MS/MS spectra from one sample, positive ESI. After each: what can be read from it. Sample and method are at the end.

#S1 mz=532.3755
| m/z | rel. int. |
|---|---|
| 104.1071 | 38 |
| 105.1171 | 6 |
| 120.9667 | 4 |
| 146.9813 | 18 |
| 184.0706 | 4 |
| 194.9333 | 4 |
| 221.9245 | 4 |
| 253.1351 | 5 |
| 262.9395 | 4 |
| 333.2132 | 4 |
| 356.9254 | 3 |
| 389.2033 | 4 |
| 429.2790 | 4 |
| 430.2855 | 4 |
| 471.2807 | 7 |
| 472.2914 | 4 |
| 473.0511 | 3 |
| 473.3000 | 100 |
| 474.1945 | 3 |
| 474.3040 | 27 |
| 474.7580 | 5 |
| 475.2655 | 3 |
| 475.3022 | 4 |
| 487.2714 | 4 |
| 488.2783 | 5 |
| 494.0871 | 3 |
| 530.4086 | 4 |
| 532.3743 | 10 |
Likely the lipid LPC O-18:0 (C26H56NO6P, [M+Na]+). RT = 410 s.
Assigned peaks: 104.1071 C5H14NO+; 120.9667 C2H2O4P+; 146.9813 C2H5NaO4P+; 333.2132 C15H35NaO4P+; 473.3000 C23H47NaO6P+ loss of C3H9N; 532.3743 precursor

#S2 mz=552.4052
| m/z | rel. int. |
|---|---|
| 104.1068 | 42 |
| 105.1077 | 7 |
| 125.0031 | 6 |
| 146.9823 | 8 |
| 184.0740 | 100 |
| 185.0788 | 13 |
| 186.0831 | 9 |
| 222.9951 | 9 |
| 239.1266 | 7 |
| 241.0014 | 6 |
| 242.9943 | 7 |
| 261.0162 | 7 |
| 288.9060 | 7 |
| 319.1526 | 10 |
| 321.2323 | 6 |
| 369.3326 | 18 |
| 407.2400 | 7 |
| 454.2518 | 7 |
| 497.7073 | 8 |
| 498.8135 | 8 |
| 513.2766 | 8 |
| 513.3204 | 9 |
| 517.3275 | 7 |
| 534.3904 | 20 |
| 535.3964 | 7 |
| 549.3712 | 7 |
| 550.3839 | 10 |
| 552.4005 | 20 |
A weak lead: LPC 20:0, C28H58NO7P, [M+H]+. RT = 419 s.
Assigned peaks: 104.1068 C5H14NO+; 146.9823 C4H4O4P+; 239.1266 C13H19O4+; 369.3326 C23H45O3+; 534.3904 C28H57NO6P+ loss of H2O; 552.4005 precursor

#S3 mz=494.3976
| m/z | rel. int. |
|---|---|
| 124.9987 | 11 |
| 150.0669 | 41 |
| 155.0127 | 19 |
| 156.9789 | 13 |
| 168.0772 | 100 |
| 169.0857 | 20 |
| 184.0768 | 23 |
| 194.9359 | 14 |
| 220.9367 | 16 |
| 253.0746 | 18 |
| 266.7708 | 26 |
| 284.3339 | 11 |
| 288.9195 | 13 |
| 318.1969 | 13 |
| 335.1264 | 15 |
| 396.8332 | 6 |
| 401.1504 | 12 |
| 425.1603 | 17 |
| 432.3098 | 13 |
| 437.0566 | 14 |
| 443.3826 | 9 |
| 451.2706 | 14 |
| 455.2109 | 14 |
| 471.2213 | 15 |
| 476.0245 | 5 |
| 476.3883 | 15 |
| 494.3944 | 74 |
Ion formula probably C26H57NO5P+. A better scan would help confirm this. RT = 420 s

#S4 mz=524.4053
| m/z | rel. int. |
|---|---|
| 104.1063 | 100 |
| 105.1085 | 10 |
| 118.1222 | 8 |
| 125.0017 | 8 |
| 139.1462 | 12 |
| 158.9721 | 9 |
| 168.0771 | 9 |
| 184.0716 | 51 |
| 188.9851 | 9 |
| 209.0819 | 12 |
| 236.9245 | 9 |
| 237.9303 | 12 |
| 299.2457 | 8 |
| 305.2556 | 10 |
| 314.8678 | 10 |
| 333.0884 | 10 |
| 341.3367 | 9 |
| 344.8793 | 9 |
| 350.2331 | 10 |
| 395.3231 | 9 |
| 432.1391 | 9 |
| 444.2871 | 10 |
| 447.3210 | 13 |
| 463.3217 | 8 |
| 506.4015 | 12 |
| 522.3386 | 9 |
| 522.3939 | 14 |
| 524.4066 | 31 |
A weak lead: LPC O-19:0, C27H58NO6P, [M+H]+. RT = 427 s.
Assigned peaks: 104.1063 C5H14NO+; 118.1222 C6H16NO+; 139.1462 C10H19+; 168.0771 C5H15NO3P+; 184.0716 C5H15NO4P+; 341.3367 C22H45O2+; 395.3231 C21H48O4P+; 447.3210 C24H48O5P+ loss of C3H11NO; 524.4066 precursor

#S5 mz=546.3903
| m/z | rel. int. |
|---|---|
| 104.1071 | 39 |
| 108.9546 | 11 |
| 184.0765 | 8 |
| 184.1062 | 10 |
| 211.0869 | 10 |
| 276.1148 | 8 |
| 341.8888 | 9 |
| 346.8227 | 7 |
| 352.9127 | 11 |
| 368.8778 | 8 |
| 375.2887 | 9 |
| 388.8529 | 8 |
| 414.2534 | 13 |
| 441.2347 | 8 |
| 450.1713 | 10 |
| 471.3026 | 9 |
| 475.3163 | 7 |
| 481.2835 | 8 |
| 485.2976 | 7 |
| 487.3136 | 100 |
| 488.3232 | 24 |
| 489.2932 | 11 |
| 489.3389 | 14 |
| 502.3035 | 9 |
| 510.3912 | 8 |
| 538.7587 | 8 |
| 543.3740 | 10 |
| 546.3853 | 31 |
Likely formula C27H58NO6P ([M+Na]+, ion C27H58NNaO6P+). RT = 431 s.
Assigned peaks: 104.1071 C5H14NO+; 375.2887 C24H39O3+; 475.3163 C23H49NaO6P+ loss of C4H9N; 487.3136 C24H49NaO6P+ loss of C3H9N; 510.3912 C26H57NO6P+ loss of CHNa; 546.3853 precursor
Possible structures for C27H58NO6P [M+Na]+ (probability): 0.49 Edelfosine, CCCCCCCCCCCCCCCCCCOCC(COP(=O)([O-])OCC[N+](C)(C)C)OC; 0.06 PC(O-1:0/O-18:0), CCCCCCCCCCCCCCCCCCOC(COC)COP(=O)([O-])OCC[N+](C)(C)C; 0.45 something else

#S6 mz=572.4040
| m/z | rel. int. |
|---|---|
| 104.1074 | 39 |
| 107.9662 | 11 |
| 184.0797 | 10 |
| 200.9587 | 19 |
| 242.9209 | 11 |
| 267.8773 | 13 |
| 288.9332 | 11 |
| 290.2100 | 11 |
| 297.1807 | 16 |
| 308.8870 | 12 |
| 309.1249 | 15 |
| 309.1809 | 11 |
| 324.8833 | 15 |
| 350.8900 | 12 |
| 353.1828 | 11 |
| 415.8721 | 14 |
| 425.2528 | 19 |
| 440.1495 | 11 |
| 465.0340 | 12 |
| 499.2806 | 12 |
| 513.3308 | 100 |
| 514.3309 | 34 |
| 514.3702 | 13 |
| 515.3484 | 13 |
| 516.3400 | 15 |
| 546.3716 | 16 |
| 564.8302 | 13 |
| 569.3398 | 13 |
Ion formula probably C29H60NNaO6P+. RT = 437 s

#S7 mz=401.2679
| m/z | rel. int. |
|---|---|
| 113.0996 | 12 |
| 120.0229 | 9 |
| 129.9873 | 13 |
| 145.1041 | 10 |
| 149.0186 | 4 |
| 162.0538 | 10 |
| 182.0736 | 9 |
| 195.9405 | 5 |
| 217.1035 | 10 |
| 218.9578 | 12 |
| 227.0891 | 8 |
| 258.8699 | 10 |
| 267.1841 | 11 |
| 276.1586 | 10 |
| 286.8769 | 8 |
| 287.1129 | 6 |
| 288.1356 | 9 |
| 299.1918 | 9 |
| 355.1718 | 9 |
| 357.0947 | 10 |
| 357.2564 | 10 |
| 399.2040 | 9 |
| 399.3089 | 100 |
Ion formula probably C23H38NaO4+. This ion alone may not settle the call. Much of the strong signal is not assigned to this ion. RT = 442 s

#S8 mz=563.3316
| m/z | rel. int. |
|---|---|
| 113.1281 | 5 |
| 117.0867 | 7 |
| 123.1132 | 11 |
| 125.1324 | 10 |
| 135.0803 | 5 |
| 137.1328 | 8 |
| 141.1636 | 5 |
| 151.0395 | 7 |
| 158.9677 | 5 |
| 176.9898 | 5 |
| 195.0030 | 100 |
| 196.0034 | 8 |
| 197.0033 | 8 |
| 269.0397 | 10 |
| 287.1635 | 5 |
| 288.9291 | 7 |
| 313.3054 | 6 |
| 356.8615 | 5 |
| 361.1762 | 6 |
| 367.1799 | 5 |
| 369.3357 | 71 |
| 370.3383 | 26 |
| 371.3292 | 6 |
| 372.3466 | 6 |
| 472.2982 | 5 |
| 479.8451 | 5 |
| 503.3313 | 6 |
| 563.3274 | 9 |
A weak lead: LPG 20:0, C26H53O9P, [M+Na]+. RT = 442 s.
Assigned peaks: 125.1324 C9H17+; 135.0803 C9H11O+; 137.1328 C10H17+; 141.1636 C10H21+; 151.0395 C8H7O3+; 361.1762 C15H31NaO6P+; 369.3357 C23H45O3+; 503.3313 C23H52O9P+ loss of C3HNa; 563.3274 precursor

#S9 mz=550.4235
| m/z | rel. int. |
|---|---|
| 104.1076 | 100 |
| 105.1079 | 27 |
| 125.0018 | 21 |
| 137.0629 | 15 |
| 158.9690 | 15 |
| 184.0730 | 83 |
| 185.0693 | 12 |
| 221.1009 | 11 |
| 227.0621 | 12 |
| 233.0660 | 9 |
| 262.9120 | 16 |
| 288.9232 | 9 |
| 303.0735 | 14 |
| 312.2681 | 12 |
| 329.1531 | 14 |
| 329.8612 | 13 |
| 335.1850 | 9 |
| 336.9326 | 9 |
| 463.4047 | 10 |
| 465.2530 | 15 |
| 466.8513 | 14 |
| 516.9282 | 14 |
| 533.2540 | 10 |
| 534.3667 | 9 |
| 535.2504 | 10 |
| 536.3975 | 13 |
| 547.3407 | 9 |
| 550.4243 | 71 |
Ion formula probably C29H61NO6P+. RT = 446 s.
Assigned peaks: 104.1076 C5H14NO+; 550.4243 precursor

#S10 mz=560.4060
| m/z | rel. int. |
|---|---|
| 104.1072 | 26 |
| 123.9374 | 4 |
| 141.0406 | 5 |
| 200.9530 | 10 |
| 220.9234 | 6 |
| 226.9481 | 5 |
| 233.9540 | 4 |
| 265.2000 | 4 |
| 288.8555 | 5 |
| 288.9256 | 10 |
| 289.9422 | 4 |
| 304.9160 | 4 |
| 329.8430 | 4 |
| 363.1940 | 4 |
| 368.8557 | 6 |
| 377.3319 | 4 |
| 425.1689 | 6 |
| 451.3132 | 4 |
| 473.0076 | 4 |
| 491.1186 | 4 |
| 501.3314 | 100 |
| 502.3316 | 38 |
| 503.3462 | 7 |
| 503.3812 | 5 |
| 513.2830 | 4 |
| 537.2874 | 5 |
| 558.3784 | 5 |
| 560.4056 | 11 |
A weak lead: LPC O-20:0, C28H60NO6P, [M+Na]+. RT = 458 s.
Assigned peaks: 104.1072 C5H14NO+; 451.3132 C23H48O6P+; 501.3314 C25H51NaO6P+ loss of C3H9N; 503.3462 C25H53NaO6P+ loss of C3H7N; 560.4056 precursor

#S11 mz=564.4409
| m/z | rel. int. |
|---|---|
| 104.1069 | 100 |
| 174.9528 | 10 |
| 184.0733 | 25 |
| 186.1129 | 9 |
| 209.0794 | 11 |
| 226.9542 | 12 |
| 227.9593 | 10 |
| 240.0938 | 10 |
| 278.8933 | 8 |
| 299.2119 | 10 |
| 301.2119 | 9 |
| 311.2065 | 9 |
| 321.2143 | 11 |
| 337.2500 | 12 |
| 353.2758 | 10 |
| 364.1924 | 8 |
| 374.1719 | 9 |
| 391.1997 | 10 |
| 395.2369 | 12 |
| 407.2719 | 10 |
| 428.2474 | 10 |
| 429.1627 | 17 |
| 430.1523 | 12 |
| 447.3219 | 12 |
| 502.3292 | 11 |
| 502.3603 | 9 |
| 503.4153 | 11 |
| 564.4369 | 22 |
A weak lead: LPC O-22:1, C30H62NO6P, [M+H]+. A better scan would help confirm this. RT = 465 s.
Assigned peaks: 104.1069 C5H14NO+; 186.1129 C9H16NO3+; 301.2119 C20H29O2+; 337.2500 C17H38O4P+; 447.3219 C24H48O5P+; 502.3603 C27H53NO5P+ loss of C3H10O; 564.4369 precursor

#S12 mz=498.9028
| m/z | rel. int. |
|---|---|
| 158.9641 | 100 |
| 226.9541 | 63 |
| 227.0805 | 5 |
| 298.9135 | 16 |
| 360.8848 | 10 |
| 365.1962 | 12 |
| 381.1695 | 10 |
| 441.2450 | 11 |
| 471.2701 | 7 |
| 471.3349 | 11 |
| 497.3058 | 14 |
Reads as inorganic or metal-containing ion. A better scan would help confirm this. RT = 529 s

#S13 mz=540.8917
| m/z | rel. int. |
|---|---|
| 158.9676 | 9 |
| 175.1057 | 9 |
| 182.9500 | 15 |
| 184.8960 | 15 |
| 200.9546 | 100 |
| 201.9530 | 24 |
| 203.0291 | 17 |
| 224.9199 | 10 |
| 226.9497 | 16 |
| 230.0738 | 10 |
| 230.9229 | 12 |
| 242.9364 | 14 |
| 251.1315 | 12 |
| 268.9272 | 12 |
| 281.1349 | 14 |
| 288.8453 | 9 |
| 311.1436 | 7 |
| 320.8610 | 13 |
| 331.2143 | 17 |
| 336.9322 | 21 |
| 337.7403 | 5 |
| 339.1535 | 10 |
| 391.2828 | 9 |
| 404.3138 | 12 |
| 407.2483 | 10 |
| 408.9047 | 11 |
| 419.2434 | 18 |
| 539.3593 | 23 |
Reads as inorganic or metal-containing ion. A better scan would help confirm this. RT = 531 s

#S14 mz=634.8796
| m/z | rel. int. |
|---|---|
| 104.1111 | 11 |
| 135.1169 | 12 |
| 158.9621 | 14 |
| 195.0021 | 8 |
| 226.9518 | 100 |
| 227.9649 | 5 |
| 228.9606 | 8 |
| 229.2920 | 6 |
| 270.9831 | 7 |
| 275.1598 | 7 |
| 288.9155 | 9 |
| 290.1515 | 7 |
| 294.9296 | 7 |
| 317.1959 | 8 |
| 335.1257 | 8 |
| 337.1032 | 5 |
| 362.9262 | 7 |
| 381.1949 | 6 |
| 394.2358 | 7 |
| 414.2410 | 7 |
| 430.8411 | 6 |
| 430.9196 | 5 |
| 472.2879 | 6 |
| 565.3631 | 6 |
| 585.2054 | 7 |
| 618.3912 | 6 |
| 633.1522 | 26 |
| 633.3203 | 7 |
Reads as inorganic or metal-containing ion. A better scan would help confirm this. RT = 542 s

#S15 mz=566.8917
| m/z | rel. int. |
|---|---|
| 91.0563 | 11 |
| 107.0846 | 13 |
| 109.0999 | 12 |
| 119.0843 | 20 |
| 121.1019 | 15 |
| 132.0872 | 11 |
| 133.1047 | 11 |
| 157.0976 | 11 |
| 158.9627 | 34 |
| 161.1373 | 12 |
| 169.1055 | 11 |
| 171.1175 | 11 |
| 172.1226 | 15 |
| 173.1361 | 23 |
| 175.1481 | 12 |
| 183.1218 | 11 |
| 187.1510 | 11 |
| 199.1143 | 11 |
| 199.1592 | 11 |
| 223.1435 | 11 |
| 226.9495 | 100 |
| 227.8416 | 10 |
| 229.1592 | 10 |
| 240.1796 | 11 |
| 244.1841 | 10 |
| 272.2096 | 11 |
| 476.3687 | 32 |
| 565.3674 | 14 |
Reads as inorganic or metal-containing ion. A better scan would help confirm this. RT = 547 s

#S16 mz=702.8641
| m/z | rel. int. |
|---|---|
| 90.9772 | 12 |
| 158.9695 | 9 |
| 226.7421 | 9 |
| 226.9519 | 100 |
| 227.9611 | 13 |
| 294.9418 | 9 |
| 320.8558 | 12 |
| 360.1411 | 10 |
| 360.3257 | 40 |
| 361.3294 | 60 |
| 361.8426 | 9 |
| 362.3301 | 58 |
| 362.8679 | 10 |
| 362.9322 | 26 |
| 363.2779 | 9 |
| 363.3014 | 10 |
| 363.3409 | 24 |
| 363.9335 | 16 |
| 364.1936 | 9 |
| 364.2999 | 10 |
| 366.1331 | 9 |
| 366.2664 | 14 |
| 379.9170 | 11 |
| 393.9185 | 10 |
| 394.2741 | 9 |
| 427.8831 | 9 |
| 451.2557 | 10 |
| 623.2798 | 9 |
Reads as salt cluster ion (C7H14O21P2Na9+). A better scan would help confirm this. RT = 550 s

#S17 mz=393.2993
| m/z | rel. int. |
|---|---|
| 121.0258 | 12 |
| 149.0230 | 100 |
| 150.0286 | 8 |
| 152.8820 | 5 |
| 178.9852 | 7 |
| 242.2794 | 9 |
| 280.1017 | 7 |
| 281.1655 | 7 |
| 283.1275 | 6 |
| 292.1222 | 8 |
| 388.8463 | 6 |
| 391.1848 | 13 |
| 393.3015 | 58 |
Ion formula probably C22H42NaO4+. A better scan would help confirm this. RT = 553 s

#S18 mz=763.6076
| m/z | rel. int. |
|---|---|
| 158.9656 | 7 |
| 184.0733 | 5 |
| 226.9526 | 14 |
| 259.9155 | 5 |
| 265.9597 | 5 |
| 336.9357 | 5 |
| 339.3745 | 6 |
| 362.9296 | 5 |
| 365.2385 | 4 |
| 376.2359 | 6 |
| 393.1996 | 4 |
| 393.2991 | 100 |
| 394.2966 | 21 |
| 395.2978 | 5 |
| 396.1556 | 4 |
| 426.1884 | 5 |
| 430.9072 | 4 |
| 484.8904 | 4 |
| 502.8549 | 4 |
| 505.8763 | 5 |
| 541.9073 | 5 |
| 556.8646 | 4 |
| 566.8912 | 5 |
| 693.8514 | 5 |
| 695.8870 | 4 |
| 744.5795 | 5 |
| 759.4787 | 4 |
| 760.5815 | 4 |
Composition C44H84NaO8+; not identified further. A better scan would help confirm this. RT = 555 s

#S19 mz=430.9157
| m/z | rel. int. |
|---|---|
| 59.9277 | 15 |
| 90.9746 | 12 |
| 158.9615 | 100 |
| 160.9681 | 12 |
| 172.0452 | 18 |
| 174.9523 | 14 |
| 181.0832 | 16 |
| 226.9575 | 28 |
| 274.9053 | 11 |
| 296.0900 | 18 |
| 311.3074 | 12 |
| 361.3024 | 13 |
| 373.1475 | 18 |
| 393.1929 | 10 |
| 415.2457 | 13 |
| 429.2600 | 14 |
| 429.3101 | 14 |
Reads as inorganic or metal-containing ion. A better scan would help confirm this. RT = 557 s

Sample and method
Organism listed for the study: Scleractinia
Instrument: maXis
Preparation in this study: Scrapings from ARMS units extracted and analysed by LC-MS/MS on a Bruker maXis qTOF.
Run details: setting: coral reef with pH gradient, Papua New Guinea; material: ARMS unit scrapings; method: maXis qTOF LC-MS
Title: Papua New Guinea pH gradient ARMS
MassIVE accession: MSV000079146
